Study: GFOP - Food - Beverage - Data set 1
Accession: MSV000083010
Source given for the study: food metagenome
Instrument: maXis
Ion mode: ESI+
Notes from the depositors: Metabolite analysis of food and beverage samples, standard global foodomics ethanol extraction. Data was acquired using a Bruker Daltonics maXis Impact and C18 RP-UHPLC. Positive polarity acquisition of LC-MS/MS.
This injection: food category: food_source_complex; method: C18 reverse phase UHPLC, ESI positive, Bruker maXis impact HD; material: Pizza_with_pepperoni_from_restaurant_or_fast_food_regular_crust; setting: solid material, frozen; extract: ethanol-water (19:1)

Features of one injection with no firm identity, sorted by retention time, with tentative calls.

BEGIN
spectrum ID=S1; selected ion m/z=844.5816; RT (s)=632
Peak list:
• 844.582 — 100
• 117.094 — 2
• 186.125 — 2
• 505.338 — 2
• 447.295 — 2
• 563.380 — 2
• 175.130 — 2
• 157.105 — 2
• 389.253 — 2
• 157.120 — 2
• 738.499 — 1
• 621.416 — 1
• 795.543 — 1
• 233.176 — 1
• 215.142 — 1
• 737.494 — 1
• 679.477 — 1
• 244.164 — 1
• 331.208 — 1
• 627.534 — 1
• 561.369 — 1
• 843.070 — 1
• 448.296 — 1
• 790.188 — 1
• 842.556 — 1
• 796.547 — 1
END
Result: Ion formula probably C49H83NO8P+. A better scan would help confirm this.

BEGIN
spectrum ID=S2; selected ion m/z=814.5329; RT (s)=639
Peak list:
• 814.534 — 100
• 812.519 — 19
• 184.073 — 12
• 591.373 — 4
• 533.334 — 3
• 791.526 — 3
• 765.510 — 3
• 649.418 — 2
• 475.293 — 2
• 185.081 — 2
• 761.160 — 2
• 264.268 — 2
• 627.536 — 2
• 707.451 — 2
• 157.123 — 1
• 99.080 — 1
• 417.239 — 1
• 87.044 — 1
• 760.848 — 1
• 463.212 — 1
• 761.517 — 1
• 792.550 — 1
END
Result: Ion formula probably C45H78NNaO8P+. Another ion of the same compound would help confirm this.

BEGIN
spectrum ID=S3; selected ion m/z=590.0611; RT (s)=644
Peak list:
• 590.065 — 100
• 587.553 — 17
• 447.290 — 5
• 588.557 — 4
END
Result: Reads as inorganic or metal-containing ion. A better scan would help confirm this. Estimated probability 0.78.

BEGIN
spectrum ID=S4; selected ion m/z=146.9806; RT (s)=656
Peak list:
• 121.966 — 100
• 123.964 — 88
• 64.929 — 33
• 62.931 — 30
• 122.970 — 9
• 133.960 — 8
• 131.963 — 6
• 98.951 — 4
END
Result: Reads as inorganic or metal-containing ion. Estimated probability 0.80.

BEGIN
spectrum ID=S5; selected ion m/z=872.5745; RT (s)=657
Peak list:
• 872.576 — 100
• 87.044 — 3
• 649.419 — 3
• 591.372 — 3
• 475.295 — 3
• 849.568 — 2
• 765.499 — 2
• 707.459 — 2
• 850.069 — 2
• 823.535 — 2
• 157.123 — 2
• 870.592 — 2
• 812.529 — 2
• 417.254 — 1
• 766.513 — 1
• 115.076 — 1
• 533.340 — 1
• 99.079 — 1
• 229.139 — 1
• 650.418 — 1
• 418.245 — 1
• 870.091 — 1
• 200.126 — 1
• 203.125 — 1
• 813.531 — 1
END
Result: Ion formula probably C50H83NO9P+. A better scan would help confirm this. Estimated probability 0.67.

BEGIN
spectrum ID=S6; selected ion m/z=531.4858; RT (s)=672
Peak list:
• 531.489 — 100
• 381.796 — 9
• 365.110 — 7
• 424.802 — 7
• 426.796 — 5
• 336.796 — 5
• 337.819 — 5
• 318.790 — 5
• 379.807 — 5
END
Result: Ion formula C32H64N2NaO2+; adduct and structure open. Another ion of the same compound would help confirm this.

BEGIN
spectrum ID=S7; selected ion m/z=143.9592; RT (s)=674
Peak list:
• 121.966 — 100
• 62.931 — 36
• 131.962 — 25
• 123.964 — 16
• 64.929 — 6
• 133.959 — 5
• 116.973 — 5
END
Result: Reads as inorganic or metal-containing ion. Estimated probability 0.80.

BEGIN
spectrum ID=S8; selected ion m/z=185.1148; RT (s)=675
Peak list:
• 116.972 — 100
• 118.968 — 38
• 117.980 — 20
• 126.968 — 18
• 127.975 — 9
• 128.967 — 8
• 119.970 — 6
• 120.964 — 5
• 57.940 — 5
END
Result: Reads as inorganic or metal-containing ion. Estimated probability 0.80.

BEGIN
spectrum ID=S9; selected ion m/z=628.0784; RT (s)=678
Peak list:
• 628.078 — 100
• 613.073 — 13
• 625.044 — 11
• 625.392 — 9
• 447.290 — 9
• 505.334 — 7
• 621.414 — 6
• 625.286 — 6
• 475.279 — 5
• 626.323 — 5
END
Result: Reads as inorganic or metal-containing ion. A better scan would help confirm this. Estimated probability 0.78.

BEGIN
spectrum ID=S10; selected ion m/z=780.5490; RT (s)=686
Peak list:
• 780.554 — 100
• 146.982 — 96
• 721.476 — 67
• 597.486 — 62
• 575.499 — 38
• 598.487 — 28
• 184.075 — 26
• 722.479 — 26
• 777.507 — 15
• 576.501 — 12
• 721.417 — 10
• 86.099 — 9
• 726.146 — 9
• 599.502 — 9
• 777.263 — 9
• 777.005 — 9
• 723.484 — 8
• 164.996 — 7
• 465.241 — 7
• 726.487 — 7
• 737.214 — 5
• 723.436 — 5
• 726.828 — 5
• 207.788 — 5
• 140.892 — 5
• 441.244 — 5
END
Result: Assigned ions: 721.476 C39H71NaO8P+, 465.241 C23H39NaO6P+, 146.982 C2H5NaO4P+. A weak lead: PC 34:2, C42H80NO8P, [M+Na]+. Estimated probability 0.66.

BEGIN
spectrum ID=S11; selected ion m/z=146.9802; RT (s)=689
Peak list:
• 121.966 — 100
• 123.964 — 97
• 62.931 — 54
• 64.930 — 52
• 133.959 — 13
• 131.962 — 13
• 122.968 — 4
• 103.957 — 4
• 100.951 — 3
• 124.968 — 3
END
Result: Reads as inorganic or metal-containing ion. Estimated probability 0.80.

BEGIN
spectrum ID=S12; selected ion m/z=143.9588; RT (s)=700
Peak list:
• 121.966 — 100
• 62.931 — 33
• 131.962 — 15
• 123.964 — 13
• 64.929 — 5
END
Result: Reads as inorganic or metal-containing ion. Estimated probability 0.80.

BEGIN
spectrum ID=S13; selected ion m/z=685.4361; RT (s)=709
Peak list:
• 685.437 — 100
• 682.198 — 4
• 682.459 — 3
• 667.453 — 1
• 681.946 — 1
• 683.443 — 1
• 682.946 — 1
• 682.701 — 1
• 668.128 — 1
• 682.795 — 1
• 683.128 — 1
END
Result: Ion formula C42H63NaO4P+; adduct and structure open. Another ion of the same compound would help confirm this.

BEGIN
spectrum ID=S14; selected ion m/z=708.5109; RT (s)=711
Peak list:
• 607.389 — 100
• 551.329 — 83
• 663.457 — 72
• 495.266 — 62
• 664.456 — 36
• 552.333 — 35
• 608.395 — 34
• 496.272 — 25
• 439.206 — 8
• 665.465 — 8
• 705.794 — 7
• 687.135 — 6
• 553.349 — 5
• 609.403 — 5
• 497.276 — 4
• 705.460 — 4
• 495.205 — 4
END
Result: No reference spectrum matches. Ranked ion formulas (unconfirmed): C37H76NO7P2+ 0.15; C42H72NNaO4P+ 0.09. Losses from the precursor: C2H7N to 663.457.

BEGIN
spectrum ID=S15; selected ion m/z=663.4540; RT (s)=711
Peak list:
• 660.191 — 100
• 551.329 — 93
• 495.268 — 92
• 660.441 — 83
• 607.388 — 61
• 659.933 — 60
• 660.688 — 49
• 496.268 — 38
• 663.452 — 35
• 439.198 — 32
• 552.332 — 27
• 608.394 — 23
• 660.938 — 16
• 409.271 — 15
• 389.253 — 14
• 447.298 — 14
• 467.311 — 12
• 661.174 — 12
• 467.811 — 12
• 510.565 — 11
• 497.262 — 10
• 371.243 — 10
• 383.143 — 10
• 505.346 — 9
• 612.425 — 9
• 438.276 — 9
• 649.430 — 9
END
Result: Main product ions: 607.388 C38H56O4P+, 551.329 C34H48O4P+, 495.268 C30H40O4P+. Ion formula C42H64O4P+; adduct and structure open. Much of the strong signal is not assigned to this ion.

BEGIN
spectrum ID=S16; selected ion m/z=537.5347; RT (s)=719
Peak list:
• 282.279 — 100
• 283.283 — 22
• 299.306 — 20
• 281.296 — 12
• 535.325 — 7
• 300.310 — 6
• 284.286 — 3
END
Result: Peaks explained: 299.306 C18H39N2O+, 282.279 C18H36NO+, 281.296 C18H37N2+. Tentatively N-[2-(hexadecanoylamino)ethyl]hexadecanamide, CCCCCCCCCCCCCCCC(=O)NCCNC(=O)CCCCCCCCCCCCCCC or a related isomer (C34H68N2O2, [M+H]+). Likely class: Fatty Acyls. Estimated probability 0.68.
Chance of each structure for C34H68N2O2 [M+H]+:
N-[2-(hexadecanoylamino)ethyl]hexadecanamide, CCCCCCCCCCCCCCCC(=O)NCCNC(=O)CCCCCCCCCCCCCCC (68%)
other (32%)

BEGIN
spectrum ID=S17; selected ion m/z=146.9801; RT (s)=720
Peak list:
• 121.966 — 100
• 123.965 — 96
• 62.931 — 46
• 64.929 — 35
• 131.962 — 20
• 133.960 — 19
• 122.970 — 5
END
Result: Reads as inorganic or metal-containing ion. Estimated probability 0.80.

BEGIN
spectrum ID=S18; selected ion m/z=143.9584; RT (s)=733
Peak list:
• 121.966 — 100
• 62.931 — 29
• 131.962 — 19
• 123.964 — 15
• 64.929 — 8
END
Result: Reads as inorganic or metal-containing ion. Estimated probability 0.80.

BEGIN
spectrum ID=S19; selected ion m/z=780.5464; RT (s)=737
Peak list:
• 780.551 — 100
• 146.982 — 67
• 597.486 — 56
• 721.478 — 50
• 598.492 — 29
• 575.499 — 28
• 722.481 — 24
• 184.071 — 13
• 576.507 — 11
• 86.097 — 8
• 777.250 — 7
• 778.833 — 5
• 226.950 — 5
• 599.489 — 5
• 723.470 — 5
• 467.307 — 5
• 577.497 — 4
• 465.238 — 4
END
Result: Assigned ions: 721.478 C39H71NaO8P+, 146.982 C2H5NaO4P+. A weak lead: PC 34:2, C42H80NO8P, [M+Na]+. Estimated probability 0.67.
